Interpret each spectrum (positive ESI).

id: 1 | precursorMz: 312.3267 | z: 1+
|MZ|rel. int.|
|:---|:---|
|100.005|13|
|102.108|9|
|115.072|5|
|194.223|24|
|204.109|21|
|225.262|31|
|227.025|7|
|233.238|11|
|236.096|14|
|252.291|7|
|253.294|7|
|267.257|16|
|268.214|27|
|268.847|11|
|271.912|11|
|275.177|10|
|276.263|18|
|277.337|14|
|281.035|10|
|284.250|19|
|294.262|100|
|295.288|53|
Tentative composition C20H42NO+. This scan alone may not settle the call. Much of the strong signal is not assigned to this ion. Retention 10.7 min.

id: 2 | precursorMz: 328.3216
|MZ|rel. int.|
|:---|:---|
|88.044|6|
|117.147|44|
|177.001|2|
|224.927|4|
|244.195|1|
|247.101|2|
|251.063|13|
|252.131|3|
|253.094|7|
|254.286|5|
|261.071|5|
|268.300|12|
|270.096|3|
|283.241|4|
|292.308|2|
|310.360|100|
Tentative composition C20H42NO2+. Much of the strong signal is not assigned to this ion. Retention 10.7 min.

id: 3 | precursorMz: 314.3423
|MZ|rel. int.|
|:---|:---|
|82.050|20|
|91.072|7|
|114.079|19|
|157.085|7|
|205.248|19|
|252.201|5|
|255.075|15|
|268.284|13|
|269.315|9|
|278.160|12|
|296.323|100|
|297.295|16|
Tentative composition C20H44NO+. This scan alone may not settle the call. Much of the strong signal is not assigned to this ion. Retention 10.7 min.

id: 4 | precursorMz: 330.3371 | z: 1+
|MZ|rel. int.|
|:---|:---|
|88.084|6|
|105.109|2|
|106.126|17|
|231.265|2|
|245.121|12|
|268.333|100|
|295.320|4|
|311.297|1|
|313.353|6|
Tentative composition C20H44NO2+. Retention 10.7 min.

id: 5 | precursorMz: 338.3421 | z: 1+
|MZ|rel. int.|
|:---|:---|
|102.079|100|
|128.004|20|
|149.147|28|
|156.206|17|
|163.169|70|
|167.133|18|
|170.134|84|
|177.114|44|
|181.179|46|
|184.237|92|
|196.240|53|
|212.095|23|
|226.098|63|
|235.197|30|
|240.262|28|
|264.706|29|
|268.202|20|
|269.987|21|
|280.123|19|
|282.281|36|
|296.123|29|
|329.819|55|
Tentative composition C22H44NO+. This scan alone may not settle the call. Much of the strong signal is not assigned to this ion. Retention 10.7 min.

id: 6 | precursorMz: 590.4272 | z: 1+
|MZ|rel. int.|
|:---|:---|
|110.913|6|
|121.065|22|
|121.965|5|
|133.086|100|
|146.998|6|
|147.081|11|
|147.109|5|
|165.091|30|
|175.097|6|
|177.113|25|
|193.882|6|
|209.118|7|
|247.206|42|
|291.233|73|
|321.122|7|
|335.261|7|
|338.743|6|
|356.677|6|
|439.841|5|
[M+NH4]+ of C31H56O9; a weak lead is CCCCCCCCCc1ccc(OCCOCCOCCOCCOCCOCCOCCOCCO)cc1 or something close to it. Confidence 0.52. Retention 10.7 min.
Chance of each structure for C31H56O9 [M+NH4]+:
CCCCCCCCCc1ccc(OCCOCCOCCOCCOCCOCCOCCOCCO)cc1, p=0.34
CCC(C)CCC(CC)c1ccc(OCCOCCOCCOCCOCCOCCOCCOCCO)cc1, p=0.04
CCCCCCC(C)(C)c1ccc(OCCOCCOCCOCCOCCOCCOCCOCCO)cc1, p=0.04
CCCCC(CCCC)c1ccc(OCCOCCOCCOCCOCCOCCOCCOCCO)cc1, p=0.03
other, p=0.55
Peak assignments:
m/z 291.233 C19H31O2+
m/z 247.206 C17H27O+
m/z 209.118 C12H17O3+
m/z 175.097 C8H15O4+
m/z 165.091 C10H13O2+
m/z 147.081 C10H11O+
m/z 121.065 C8H9O+

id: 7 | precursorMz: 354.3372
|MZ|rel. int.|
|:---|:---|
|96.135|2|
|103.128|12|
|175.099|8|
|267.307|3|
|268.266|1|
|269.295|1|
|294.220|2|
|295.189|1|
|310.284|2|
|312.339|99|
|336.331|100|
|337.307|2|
Tentative composition C22H44NO2+. Retention 10.8 min.

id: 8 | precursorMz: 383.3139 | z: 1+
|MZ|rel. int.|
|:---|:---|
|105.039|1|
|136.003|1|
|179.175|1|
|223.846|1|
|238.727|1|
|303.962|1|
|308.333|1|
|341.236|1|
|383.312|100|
Ion formula C21H44NaO4+; adduct and structure open. This ion alone may not settle the call. Retention 10.8 min.

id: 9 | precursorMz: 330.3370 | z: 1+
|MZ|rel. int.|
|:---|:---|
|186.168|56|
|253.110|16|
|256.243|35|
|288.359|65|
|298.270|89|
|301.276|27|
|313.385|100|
Tentative composition C20H44NO2+. Much of the strong signal is not assigned to this ion. Retention 10.9 min.

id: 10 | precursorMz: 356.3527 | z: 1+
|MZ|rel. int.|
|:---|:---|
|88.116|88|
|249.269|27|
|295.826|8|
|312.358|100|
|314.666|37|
Ion formula C22H46NO2+; adduct and structure open. Retention 10.9 min.

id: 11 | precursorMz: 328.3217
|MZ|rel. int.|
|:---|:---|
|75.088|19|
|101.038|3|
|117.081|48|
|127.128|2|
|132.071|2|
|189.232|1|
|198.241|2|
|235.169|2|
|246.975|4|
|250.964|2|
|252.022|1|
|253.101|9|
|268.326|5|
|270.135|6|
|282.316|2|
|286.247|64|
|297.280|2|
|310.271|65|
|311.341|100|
Tentative composition C20H42NO2+. Much of the strong signal is not assigned to this ion. Retention 11.0 min.

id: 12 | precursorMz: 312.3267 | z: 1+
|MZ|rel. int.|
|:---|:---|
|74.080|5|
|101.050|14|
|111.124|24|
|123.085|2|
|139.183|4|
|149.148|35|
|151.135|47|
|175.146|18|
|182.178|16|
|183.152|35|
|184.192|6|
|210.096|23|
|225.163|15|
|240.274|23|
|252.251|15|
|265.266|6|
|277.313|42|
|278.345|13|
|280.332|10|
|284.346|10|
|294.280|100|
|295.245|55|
Ion formula C20H42NO+; adduct and structure open. This scan alone may not settle the call. Much of the strong signal is not assigned to this ion. Retention 11.0 min.

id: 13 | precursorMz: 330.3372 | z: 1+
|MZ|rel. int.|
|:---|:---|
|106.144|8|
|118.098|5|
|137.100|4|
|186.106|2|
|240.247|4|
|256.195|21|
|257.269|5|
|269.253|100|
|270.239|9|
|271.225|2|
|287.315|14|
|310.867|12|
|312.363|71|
Tentative composition C20H44NO2+. Much of the strong signal is not assigned to this ion. Retention 11.0 min.

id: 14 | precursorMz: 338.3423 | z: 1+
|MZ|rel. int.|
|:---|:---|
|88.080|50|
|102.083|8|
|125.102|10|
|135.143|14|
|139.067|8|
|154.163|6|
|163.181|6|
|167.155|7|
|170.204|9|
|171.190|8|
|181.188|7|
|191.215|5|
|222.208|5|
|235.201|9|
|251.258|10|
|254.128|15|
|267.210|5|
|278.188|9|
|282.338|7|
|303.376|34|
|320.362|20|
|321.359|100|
Tentative composition C22H44NO+. This scan alone may not settle the call. Much of the strong signal is not assigned to this ion. Retention 11.0 min.

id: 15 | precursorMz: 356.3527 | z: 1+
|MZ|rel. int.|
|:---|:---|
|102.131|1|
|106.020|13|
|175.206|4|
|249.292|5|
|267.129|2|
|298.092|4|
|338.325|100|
Ion formula C22H46NO2+; adduct and structure open. Much of the strong signal is not assigned to this ion. Retention 11.1 min.

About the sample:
Organism: Homo sapiens
Mass spectrometer: LTQ Orbitrap Velos
Time: 48 h
Material: cells
Strain: HEK293T
Treatment: viral protein N plasmid
Dataset: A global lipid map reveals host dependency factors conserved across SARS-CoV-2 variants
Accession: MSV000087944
